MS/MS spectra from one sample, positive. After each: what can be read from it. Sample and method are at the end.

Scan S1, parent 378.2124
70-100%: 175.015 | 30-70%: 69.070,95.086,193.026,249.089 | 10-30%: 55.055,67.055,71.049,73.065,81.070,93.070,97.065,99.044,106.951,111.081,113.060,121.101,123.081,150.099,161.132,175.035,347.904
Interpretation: Best ion formula, uncertain: C17H32NO8+. The call may need more than this one scan. Retention 5.3 min.

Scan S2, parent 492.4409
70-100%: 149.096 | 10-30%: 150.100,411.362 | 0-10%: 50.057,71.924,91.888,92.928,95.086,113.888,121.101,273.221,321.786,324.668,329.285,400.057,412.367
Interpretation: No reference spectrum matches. Candidate ion formulas, none certain: C31H58NO3+ 0.55. Fragments with one fitting formula: 149.096 C10H13O+. Retention 7.0 min.

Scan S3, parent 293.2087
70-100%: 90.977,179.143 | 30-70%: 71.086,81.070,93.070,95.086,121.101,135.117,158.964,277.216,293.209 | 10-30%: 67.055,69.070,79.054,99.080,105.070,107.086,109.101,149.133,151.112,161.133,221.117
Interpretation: Best ion formula, uncertain: C16H30NaO3+. Another ion of the same compound would help confirm this. Retention 5.6 min.

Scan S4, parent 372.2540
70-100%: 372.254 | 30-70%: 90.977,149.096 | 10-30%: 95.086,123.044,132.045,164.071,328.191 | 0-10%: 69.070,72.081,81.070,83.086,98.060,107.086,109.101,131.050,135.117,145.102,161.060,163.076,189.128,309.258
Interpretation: C23H34NO3+; most likely C23H33NO3 as [M+H]+. No structure assigned. A better scan would help confirm this. Retention 5.2 min.
Chance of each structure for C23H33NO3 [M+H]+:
  O=C(C=CC=CCCCCCCCCc1ccc(O)c(O)c1)N1CCCC1 (in silico) (0.14)
  none of these (0.86)

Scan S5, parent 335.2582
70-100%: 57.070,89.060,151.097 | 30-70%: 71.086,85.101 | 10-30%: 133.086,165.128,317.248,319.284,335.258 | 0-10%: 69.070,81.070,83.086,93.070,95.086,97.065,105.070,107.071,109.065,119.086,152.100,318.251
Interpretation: Composition C21H35O3+; not identified further. Retention 5.8 min.

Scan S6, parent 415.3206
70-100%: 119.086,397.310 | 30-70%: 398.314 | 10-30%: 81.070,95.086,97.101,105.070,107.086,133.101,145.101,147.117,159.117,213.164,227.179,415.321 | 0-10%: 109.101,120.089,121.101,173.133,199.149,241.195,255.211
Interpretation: C27H43O3+; most likely C27H46O5 as [M+H-2H2O]+. No structure assigned. Class: Steroids and steroid derivatives. Retention 5.0 min.
Chance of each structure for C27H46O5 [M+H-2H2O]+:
  trihydroxycholestanoic acid, CC(CCCC(C)C1CCC2C3C(O)CC4CC(O)CCC4(C)C3CC(O)C12C)C(=O)O (0.14)
  none of these (0.86)

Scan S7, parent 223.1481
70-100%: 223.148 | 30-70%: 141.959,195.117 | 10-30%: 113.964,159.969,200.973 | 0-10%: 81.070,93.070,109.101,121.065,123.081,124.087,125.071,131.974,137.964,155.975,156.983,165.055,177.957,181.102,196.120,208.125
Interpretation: Best ion formula, uncertain: C17H19+. The call may need more than this one scan. Retention 4.9 min.

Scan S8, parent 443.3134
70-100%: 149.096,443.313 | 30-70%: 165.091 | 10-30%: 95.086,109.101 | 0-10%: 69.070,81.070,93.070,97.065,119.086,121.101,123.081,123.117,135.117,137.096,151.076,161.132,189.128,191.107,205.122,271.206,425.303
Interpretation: Best ion formula, uncertain: C26H44NaO4+. Retention 5.8 min.
Chance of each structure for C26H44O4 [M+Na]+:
  CC(CCO)CCCC(C)(C)C1=CC(=O)C(C(C)(C)CCCC(C)CCO)=CC1=O (0.11)
  none of these (0.89)

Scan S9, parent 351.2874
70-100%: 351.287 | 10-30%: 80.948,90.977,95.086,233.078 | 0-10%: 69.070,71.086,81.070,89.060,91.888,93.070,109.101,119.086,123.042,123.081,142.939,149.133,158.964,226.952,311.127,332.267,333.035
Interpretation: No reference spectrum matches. Formula: undetermined. Fragments with one fitting formula: 109.101 C8H13+, 95.086 C7H11+, 89.060 C4H9O2+, 81.070 C6H9+, 69.070 C5H9+. Retention 5.2 min.

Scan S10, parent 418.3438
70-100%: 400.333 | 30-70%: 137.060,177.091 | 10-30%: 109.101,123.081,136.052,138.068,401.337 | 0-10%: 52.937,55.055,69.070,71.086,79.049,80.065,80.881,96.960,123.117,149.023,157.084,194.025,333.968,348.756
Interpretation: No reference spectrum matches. Candidate ion formulas, none certain: C25H44N3O2+ 0.15; C23H49NO3P+ 0.13. Precursor loses H2O to 400.333. Fragments with one fitting formula: 137.060 C8H9O2+, 123.117 C9H15+, 123.081 C8H11O+, 109.101 C8H13+, 71.086 C5H11+. Retention 6.9 min.

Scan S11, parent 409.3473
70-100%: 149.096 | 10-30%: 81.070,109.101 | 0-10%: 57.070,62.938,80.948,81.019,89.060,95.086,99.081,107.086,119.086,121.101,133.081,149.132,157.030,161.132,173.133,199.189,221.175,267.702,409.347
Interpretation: C29H45O+; most likely C29H44O as [M+H]+. No structure assigned. Class: Prenol lipids. Retention 6.9 min.
Chance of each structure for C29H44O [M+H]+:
  CC(C)=CCCC(C)=CCCC(C)=CCCC1(C)CCc2cc(C)c(C)c(C)c2O1 (0.09)
  CC(C)=CCCC(C)=CCCC(C)=CCCC1(C)CCc2c(C)c(C)cc(C)c2O1 (0.08)
  CC(C)=CCCC(C)=CCCC(C)=CCCC1CCc2c(C)c(C)c(C)c(C)c2O1 (0.07)
  CC(C)=CCCC(C)=CCCC(C)=CCCC1(C)CCc2c(C)cc(C)c(C)c2O1 (in silico) (0.06)
  CC(C)=CCCC(C)=CCCCC(C)=CCCC1(C)CCc2cc(C)cc(C)c2O1 (0.04)
  none of these (0.66)

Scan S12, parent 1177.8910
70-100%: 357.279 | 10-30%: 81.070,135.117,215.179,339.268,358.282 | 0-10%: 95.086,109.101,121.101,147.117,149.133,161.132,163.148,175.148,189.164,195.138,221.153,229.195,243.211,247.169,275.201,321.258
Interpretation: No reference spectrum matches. Formula: undetermined. Fragments with one fitting formula: 161.132 C12H17+, 149.133 C11H17+, 135.117 C10H15+, 95.086 C7H11+, 81.070 C6H9+. Retention 5.0 min.

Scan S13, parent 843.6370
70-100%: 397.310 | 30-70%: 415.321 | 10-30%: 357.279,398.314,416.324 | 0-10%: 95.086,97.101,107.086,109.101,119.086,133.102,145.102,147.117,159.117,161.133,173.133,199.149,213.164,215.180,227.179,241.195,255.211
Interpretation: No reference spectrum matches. Formula: undetermined. Fragments with one fitting formula: 159.117 C12H15+, 145.102 C11H13+, 109.101 C8H13+, 107.086 C8H11+, 97.101 C7H13+. Retention 5.0 min.

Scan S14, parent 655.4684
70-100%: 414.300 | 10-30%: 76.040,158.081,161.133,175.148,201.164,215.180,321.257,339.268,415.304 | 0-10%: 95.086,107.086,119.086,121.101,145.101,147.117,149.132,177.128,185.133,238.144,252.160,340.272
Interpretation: C39H63N2O6+; most likely C39H59NO6 as [M+NH4]+. No structure assigned. Class: Steroids and steroid derivatives. Retention 6.8 min.
Chance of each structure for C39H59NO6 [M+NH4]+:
  CC(C)Cc1ccc(C(C)C(=O)OC2CCC3(C)C(C2)CC(O)C2C3CCC3(C)C(C(C)CCC(=O)NCC(=O)O)CCC23)cc1 (in silico) (0.10)
  CC(C)Cc1ccc(C(C)C(=O)OC2CC3CC(O)CCC3(C)C3CCC4(C)C(C(C)CCC(=O)NCC(=O)O)CCC4C23)cc1 (in silico) (0.04)
  none of these (0.86)

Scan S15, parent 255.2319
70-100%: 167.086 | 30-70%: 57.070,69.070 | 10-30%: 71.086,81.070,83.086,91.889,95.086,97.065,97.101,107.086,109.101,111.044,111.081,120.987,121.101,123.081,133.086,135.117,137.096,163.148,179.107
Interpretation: Composition C16H31O2+; not identified further. Retention 6.6 min.

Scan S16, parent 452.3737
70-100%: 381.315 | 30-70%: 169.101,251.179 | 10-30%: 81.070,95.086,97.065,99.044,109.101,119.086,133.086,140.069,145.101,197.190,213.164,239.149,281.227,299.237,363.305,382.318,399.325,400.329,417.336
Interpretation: C27H50NO4+; most likely C27H46O4 as [M+NH4]+. No structure assigned. Class: Steroids and steroid derivatives. Retention 4.8 min.
Chance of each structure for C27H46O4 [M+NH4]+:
  CC(CO)CCCC(C)C1CCC2C3C(O)C=C4CC(O)CCC4(C)C3CC(O)C12C (0.08)
  5-Cholestene-3beta,7alpha,12alpha,25-tetrol, CC(CCCC(C)(C)O)C1CCC2C3C(O)C=C4CC(O)CCC4(C)C3CC(O)C12C (0.05)
  none of these (0.87)

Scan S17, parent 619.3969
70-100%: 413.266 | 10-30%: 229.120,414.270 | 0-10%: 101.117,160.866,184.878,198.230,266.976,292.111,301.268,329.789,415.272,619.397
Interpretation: C37H56NaO6+; most likely C37H56O6 as [M+Na]+. No structure assigned. Another ion of the same compound would help confirm this. Retention 6.7 min.

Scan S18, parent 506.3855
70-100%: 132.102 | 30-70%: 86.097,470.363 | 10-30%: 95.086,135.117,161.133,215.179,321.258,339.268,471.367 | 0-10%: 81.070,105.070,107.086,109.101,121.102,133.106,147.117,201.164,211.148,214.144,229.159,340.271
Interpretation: Likely leucinodeoxycholic acid, CC(C)CC(NC(=O)CCC(C)C1CCC2C3CCC4CC(O)CCC4(C)C3CC(O)C12C)C(=O)O or a close isomer (C30H51NO5, [M+H]+). Class: Steroids and steroid derivatives. Retention 5.1 min.
Chance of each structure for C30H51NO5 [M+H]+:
  leucinodeoxycholic acid, CC(C)CC(NC(=O)CCC(C)C1CCC2C3CCC4CC(O)CCC4(C)C3CC(O)C12C)C(=O)O (0.73)
  Ile-DCA, CCC(C)C(NC(=O)CCC(C)C1CCC2C3CCC4CC(O)CCC4(C)C3CC(O)C12C)C(=O)O (0.03)
  none of these (0.24)

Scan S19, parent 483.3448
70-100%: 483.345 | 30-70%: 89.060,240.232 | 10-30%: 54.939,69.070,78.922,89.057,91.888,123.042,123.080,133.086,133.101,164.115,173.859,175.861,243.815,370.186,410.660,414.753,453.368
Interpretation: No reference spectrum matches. Formula: undetermined. Fragments with one fitting formula: 133.101 C10H13+, 133.086 C6H13O3+, 123.080 C8H11O+, 89.060 C4H9O2+, 69.070 C5H9+. Retention 6.7 min.

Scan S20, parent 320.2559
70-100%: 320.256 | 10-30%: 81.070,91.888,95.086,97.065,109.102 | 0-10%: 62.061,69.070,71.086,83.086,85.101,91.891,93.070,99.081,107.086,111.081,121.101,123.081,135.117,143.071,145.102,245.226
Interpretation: Best ion formula, uncertain: C18H35NNaO2+. Another ion of the same compound would help confirm this. Retention 5.6 min.

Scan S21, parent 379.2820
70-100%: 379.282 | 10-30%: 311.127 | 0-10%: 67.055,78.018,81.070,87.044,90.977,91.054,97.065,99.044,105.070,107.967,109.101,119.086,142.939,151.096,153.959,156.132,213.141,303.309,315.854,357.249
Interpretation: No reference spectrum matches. Formula: undetermined. Fragments with one fitting formula: 151.096 C6H15O4+, 119.086 C9H11+, 105.070 C8H9+, 99.044 C5H7O2+, 81.070 C6H9+. Retention 5.1 min.

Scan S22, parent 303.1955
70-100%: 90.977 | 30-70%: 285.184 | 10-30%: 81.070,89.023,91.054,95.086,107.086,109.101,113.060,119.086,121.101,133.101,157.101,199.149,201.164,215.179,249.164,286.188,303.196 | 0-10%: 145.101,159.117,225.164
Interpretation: Composition C19H27O3+; not identified further. Retention 5.2 min.
